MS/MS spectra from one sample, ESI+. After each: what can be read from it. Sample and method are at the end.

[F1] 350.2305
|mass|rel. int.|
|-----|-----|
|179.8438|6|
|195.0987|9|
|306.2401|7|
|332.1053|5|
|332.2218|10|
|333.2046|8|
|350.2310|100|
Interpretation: Ion formula probably C18H33NNaO4+. A better scan would help confirm this. Estimated probability 0.78. Retention 244 s.
Peak assignments: 195.0987 C9H16NaO3+; 306.2401 C17H33NNaO2+; 333.2046 C18H30NaO4+; 350.2310 C18H33NNaO4+ (precursor)

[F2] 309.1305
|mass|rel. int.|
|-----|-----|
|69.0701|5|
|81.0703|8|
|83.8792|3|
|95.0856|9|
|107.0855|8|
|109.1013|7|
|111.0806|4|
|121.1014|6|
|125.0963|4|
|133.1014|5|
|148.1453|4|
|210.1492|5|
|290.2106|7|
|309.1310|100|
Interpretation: Ion formula probably C11H21N2O8+. The call may need more than this one scan. Estimated probability 0.75. Retention 294 s.
Possible structures for C11H20N2O8 [M+H]+ (probability): NC(=O)CCC(NCC(=O)C(O)C(O)C(O)CO)C(=O)O: 34%; other: 66%
Peak assignments: 69.0701 C5H9+; 81.0703 C6H9+; 95.0856 C7H11+; 107.0855 C8H11+; 109.1013 C8H13+; 111.0806 C7H11O+; 121.1014 C9H13+; 125.0963 C8H13O+; 133.1014 C10H13+; 309.1310 C11H21N2O8+ (precursor)

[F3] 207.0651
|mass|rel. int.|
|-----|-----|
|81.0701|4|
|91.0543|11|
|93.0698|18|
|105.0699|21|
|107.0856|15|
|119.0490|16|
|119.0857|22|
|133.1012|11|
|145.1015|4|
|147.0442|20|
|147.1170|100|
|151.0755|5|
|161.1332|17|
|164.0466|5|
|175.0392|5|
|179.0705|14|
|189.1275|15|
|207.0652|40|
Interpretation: Likely formula C11H10O4 ([M+H]+, ion C11H11O4+). Retention 269 s.

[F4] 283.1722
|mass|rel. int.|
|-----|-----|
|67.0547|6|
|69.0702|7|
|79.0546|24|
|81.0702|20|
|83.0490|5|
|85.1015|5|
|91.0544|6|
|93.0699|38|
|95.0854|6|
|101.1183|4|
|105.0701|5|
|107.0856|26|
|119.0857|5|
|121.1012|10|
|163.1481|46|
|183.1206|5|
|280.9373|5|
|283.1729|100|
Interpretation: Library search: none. Candidate ion formulas, none certain: C16H27O2S+, score 0.79. If C16H27O2S+: fragment formulas: 183.1206 C11H19S+, 163.1481 C12H19+, 121.1012 C9H13+, 119.0857 C9H11+, 107.0856 C8H11+, 105.0701 C8H9+, 95.0854 C7H11+, 93.0699 C7H9+, 91.0544 C7H7+, 85.1015 C6H13+, 83.0490 C5H7O+, 81.0702 C6H9+, 79.0546 C6H7+, 69.0702 C5H9+, 67.0547 C5H7+. Retention 291 s.

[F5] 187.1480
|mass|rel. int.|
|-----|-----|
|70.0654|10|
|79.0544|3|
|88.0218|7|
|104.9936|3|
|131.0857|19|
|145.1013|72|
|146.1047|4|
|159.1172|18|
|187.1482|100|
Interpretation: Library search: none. Formula: undetermined. Neutral losses: C2H4 to 159.1172, C3H6 to 145.1013, C4H8 to 131.0857. Fragments with one fitting formula: 159.1172 C12H15+, 145.1013 C11H13+, 131.0857 C10H11+. Retention 286 s.

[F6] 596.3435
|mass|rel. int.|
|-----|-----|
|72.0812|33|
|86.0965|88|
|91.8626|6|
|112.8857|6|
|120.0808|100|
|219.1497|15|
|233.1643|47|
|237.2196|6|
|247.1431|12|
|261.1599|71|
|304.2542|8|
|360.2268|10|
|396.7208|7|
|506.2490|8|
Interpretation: Ion formula probably C32H46N5O6+. Estimated probability 0.60. Retention 222 s.
Possible structures for C32H45N5O6 [M+H]+ (probability): CCC(C)C(NC(=O)C(NC(=O)C(N)Cc1ccccc1)C(C)C)C(=O)NC(Cc1ccccc1)C(=O)NC(C)C(=O)O: 10%; CC(C)CC(NC(=O)C(Cc1ccccc1)NC(=O)C(NC(=O)C(N)Cc1ccccc1)C(C)C)C(=O)NC(C)C(=O)O: 9%; CC(C)CC(N)C(=O)NC(C(=O)NC(Cc1ccccc1)C(=O)NC(Cc1ccccc1)C(=O)NC(C)C(=O)O)C(C)C: 5%; CC(C)CC(N)C(=O)NC(Cc1ccccc1)C(=O)NCC(=O)NC(CC(C)C)C(=O)NC(Cc1ccccc1)C(=O)O (in silico): 3%; CC(C)CC(NC(=O)C(N)Cc1ccccc1)C(=O)NC(Cc1ccccc1)C(=O)NC(C)C(=O)NC(C(=O)O)C(C)C: 3%; other: 70%
Peak assignments: 72.0812 C4H10N+; 86.0965 C5H12N+; 120.0808 C8H10N+; 219.1497 C13H19N2O+; 233.1643 C14H21N2O+; 261.1599 C15H21N2O2+; 360.2268 C20H30N3O3+

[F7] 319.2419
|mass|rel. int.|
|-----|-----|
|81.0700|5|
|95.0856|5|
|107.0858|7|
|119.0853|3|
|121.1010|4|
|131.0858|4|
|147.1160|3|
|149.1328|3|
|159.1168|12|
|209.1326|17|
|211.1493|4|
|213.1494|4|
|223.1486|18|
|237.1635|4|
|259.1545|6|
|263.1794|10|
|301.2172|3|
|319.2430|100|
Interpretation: Ion formula probably C24H31+. Estimated probability 0.77. Retention 271 s.
Peak assignments: 81.0700 C6H9+; 95.0856 C7H11+; 107.0858 C8H11+; 119.0853 C9H11+; 121.1010 C9H13+; 131.0858 C10H11+; 147.1160 C11H15+; 149.1328 C11H17+; 159.1168 C12H15+; 209.1326 C16H17+; 223.1486 C17H19+; 237.1635 C18H21+; 263.1794 C20H23+; 319.2430 C24H31+ (precursor)

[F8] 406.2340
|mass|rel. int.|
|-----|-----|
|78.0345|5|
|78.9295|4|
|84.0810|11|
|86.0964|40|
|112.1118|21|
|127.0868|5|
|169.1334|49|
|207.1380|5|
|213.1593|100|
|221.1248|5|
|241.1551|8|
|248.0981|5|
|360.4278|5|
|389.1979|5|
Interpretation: Likely formula C21H31N3O5 ([M+H]+, ion C21H32N3O5+). A better scan would help confirm this. Estimated probability 0.89. Retention 211 s.
Peak assignments: 78.0345 C5H4N+; 84.0810 C5H10N+; 86.0964 C5H12N+; 112.1118 C7H14N+; 127.0868 C6H11N2O+; 169.1334 C9H17N2O+; 207.1380 C13H19O2+; 213.1593 C11H21N2O2+; 241.1551 C12H21N2O3+

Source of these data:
Organism: Mus musculus
Instrument: Q Exactive
Sample: material: feces; strain: C57BL/6N; social defeat: SHC; method: C18 reverse phase, positive mode, Q Exactive; latitude and longitude as deposited: 40.10 N, 107.25 W; treatment: vehicle (borate-buffered saline); time: day 48; setting: normal light:dark cycle
Title: ONR Primary - Stool
